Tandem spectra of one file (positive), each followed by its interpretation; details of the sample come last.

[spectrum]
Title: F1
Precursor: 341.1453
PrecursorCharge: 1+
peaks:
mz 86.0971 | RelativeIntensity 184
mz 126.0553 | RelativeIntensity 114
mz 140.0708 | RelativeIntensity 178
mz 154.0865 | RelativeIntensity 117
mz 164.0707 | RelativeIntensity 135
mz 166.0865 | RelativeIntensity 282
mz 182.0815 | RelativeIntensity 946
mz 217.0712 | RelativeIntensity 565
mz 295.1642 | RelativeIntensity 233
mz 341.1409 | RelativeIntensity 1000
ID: Low-mass fragments fit 126.0553 C6H8NO2+, 86.0971 C5H12N+. Eluted at 5.0 min.

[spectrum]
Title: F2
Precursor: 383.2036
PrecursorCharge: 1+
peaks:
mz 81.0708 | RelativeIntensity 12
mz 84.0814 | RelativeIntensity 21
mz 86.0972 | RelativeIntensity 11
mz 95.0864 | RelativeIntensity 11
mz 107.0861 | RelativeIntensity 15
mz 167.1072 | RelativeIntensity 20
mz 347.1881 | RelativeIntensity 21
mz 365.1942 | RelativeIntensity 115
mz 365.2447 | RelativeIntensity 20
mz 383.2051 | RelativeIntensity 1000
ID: Mass differences fit H2O to 365.1942. Low-mass fragments fit 107.0861 C8H11+, 95.0864 C7H11+, 86.0972 C5H12N+, 84.0814 C5H10N+, 81.0708 C6H9+. Eluted at 5.2 min.

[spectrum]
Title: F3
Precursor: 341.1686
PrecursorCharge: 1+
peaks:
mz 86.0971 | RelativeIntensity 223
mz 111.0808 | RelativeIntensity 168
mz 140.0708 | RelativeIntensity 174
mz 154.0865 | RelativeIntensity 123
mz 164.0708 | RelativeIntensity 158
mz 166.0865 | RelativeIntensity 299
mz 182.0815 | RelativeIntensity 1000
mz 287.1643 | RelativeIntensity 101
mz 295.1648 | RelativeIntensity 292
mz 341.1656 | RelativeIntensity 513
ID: Low-mass fragments fit 111.0808 C7H11O+, 86.0971 C5H12N+. Eluted at 5.1 min.

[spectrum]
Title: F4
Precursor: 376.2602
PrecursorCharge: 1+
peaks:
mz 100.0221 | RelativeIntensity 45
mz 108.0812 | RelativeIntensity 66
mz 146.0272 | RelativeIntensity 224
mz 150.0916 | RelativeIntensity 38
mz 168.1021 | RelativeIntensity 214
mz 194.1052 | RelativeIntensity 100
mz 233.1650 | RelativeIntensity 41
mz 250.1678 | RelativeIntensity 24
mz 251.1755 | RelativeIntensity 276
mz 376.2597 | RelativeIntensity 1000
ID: Low-mass fragments fit 108.0812 C7H10N+. Eluted at 5.1 min.

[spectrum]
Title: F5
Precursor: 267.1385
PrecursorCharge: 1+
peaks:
mz 107.0497 | RelativeIntensity 1000 | id C7H7O+
mz 121.0651 | RelativeIntensity 96 | id C8H9O+
mz 133.0651 | RelativeIntensity 323 | id C9H9O+
mz 135.0807 | RelativeIntensity 49 | id C9H11O+
mz 147.0807 | RelativeIntensity 212 | id C10H11O+
mz 154.0502 | RelativeIntensity 84
mz 159.0806 | RelativeIntensity 185 | id C11H11O+
mz 173.0964 | RelativeIntensity 73 | id C12H13O+
mz 221.1292 | RelativeIntensity 104
mz 267.1399 | RelativeIntensity 269 | id precursor
ID: Ion C18H19O2+, likely [M+H]+ of C18H18O2; structure open. (p = 0.75). Eluted at 5.3 min.
Chance of each structure for C18H18O2 [M+H]+: 4b,5,6,10b,11,12-hexahydrochrysene-2,8-diol, Oc1ccc2c(c1)CCC1c3ccc(O)cc3CCC21 8%; Oc1ccc2c(c1)CCC1(C2)Cc2ccc(O)cc2C1 5%; Oc1ccc2c(c1)CC1(CC2)Cc2ccc(O)cc2C1 4%; not listed 83%

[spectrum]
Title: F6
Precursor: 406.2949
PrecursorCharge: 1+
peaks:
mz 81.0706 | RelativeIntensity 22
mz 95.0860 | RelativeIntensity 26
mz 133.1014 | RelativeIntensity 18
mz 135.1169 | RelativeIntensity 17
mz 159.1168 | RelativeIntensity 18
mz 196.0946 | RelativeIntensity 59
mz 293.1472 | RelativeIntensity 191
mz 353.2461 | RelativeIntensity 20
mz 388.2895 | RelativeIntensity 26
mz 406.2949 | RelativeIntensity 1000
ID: Tentative composition C24H40NO4+. Eluted at 5.3 min.

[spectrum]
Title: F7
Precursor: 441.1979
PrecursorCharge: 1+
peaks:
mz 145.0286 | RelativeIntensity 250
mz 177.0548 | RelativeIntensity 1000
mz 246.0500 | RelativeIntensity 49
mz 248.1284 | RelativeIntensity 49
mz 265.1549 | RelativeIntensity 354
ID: Ranked ion formulas (unconfirmed): C19H29N4O8+, score 0.15. Eluted at 5.2 min.

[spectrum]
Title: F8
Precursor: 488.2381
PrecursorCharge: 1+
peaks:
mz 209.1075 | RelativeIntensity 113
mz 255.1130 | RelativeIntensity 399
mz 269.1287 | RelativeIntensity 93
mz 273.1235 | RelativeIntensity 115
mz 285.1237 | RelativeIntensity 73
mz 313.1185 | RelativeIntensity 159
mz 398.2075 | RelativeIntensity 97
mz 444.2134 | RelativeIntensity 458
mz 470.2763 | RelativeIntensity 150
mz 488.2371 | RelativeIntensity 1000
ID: Ranked ion formulas (unconfirmed): C25H34N3O7+, score 0.14. Eluted at 5.2 min.

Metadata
Species: Mus musculus
Mass spectrometer: Q Exactive
Study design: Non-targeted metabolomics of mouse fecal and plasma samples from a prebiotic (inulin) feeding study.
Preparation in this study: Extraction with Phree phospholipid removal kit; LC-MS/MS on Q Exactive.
Sample: material: feces; treatment: inulin prebiotic; extract: Phree phospholipid removal kit
Dataset: Plasma and Fecal Samples
